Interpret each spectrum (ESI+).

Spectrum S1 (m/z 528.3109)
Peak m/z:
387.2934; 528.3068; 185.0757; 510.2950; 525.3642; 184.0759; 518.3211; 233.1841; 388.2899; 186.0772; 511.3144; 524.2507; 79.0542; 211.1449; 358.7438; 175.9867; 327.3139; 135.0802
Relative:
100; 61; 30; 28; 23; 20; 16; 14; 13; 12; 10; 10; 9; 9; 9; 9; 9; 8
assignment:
C25H39O3+ (loss of C2H8NO4P); precursor; -; -; -; C12H10NO+; -; -; -; -; -; -; C6H7+; C9H24O3P+; -; -; -; C9H11O+
ID: Ion formula probably C27H47NO7P+. Likely class: Glycerophospholipids. Confidence 0.83. Elutes at 7.4 min.

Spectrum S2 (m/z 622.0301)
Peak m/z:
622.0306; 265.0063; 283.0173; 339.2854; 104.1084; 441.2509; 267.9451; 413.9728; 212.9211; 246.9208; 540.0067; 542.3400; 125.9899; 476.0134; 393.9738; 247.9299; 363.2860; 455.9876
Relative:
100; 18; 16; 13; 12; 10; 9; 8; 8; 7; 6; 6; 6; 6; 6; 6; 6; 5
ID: Low-mass fragments fit 104.1084 C5H14NO+. Commonly read as 104.1084 (choline), though other structures fit. Elutes at 7.4 min.

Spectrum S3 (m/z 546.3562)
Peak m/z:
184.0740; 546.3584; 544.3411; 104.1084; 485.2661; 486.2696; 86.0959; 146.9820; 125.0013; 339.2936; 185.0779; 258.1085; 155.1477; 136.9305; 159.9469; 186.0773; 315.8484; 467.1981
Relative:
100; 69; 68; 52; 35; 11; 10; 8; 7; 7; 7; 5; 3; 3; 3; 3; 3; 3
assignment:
C5H15NO4P+; precursor; -; C5H14NO+; -; -; C5H12N+; -; C2H6O4P+; -; -; -; -; -; -; -; -; -
ID: Tentatively the lipid LPC 20:3 (C28H52NO7P, [M+H]+). Confidence 0.67. Elutes at 7.5 min.

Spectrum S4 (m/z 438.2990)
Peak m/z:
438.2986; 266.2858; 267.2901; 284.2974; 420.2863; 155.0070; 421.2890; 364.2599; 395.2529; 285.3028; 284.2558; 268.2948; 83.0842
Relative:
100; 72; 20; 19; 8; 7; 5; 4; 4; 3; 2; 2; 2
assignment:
precursor; C18H36N+ (loss of C3H9O6P); -; C18H38NO+ (loss of C3H7O5P); C21H43NO5P+ (loss of H2O); -; -; C18H39NO4P+ (loss of C3H6O2); -; -; -; -; -
ID: Tentatively the lipid LPE O-16:1 (C21H44NO6P, [M+H]+). This scan alone may not settle the call. Confidence 0.52. Elutes at 7.5 min.

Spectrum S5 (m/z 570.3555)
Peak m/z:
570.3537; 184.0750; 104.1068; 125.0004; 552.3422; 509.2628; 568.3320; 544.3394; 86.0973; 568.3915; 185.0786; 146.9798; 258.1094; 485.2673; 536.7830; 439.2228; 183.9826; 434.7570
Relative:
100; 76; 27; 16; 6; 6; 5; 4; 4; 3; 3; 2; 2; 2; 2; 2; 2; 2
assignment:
precursor; -; C5H14NO+; C2H6O4P+; -; -; -; C28H51NO7P+ (loss of C2H2); C5H12N+; -; -; -; -; -; -; -; -; -
ID: Ion formula probably C30H53NO7P+. Confidence 0.62. Elutes at 7.5 min.

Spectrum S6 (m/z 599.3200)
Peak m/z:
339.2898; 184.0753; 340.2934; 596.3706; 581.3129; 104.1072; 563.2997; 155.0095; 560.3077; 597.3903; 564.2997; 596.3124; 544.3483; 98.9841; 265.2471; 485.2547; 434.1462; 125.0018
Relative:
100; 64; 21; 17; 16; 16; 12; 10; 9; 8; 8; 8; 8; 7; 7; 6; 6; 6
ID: Neutral losses: H2O to 581.3129, 2 H2O to 563.2997. Low-mass fragments fit 104.1072 C5H14NO+. Commonly read as 104.1072 (choline), though other structures fit. Elutes at 7.5 min.

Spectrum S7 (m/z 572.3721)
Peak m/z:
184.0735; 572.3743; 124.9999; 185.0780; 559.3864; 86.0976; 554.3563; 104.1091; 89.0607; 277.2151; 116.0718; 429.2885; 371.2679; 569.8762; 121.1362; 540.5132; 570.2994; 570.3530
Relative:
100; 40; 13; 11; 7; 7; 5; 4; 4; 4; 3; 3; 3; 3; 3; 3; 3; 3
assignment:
C5H15NO4P+; precursor; C2H6O4P+; -; -; C5H12N+; -; -; -; -; -; -; -; -; -; -; -; -
ID: Tentatively the lipid PC O-22:4 (C30H54NO7P, [M+H]+). Confidence 0.59. Elutes at 7.6 min.

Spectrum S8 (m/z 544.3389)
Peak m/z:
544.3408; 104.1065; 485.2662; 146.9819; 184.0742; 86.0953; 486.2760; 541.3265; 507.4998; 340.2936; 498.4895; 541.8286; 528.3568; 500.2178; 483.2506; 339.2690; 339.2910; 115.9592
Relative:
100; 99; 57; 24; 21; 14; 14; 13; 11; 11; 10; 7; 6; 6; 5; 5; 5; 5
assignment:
precursor; C5H14NO+; C23H43NaO7P+ (loss of C3H9N); C2H5NaO4P+; -; -; -; -; -; -; -; -; -; -; -; -; C21H39O3+; -
ID: Probably LPC 18:1, C26H52NO7P, as [M+Na]+. Confidence 0.75. Elutes at 7.6 min.

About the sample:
Sample origin: Homo sapiens
MS platform: maXis 4G
Preparation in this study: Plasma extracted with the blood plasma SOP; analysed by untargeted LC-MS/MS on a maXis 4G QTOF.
Clinical group: healthy
Material: blood plasma
Data set: Nobel twin study blood plasma
MassIVE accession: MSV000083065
